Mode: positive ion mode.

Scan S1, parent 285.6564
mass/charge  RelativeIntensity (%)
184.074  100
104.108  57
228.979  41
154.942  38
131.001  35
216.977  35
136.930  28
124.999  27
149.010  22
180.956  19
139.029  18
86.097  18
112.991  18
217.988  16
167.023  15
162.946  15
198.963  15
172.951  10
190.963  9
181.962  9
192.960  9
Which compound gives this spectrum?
Not annotated. tR 7.0 min.

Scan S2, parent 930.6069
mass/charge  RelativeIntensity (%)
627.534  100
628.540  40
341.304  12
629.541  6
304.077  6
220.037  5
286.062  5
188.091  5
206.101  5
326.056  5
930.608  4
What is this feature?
Fragment formulas: 627.534 C41H71O4+, 341.304 C21H41O3+, 286.062 C15H13NO3P+, 220.037 C7H11NO5P+, 206.101 C8H16NO5+, 188.091 C8H14NO4+. Ion C49H89NO13P+, likely [M+H]+ of C49H88NO13P; structure open. Class: Glycerophospholipids. (p = 0.89). tR 9.0 min.
Candidates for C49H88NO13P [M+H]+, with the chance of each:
CCCCCC=CCC=CCC=CCC=CCCCC(=O)OC(COC(=O)CCCCCCCCCCCCCCCCC)COP(=O)(O)OCCNCC1(O)OCC(O)C(O)C1O 30%
not listed 70%

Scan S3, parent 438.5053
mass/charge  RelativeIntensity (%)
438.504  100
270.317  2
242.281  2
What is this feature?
Ion formula probably C30H64N+. A better scan would help confirm this. tR 9.5 min.

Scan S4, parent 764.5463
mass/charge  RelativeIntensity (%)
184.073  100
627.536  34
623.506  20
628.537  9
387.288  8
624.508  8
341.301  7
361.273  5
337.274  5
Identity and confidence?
Tentatively the lipid PS 34:0 (C40H78NO10P, [M+H]+). (p = 0.62). tR 10.5 min.

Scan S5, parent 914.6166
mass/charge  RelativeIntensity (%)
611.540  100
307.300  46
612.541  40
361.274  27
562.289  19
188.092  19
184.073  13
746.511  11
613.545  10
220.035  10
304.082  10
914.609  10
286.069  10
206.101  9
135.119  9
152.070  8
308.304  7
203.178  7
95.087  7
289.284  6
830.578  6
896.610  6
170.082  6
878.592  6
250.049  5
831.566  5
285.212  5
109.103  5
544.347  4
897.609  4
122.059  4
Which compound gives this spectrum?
Ion formula probably C49H89NO12P+. (p = 0.68). tR 9.6 min.

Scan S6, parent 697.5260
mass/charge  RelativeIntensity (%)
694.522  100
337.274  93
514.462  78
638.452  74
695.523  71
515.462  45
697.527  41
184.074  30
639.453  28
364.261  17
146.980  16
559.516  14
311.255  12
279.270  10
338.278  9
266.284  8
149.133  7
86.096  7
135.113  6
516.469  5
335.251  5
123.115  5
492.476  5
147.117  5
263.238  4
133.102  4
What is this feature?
Mass differences fit C3H9N to 638.452. Composition C37H75N2NaO6P+; not identified further. Class: Sphingolipids. A better scan would help confirm this. (p = 0.93). tR 9.9 min.

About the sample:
Source given for the study: food metagenome
MS platform: maXis
Study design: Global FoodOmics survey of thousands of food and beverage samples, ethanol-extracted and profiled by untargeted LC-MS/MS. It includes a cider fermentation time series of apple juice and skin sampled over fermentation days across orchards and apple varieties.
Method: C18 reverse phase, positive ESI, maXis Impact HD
Extract: ethanol-water
Material: food
Dataset: GFOP - Food - Plate1-26;28
Tags: Food, Global FoodOmics, GFOP, Beverage
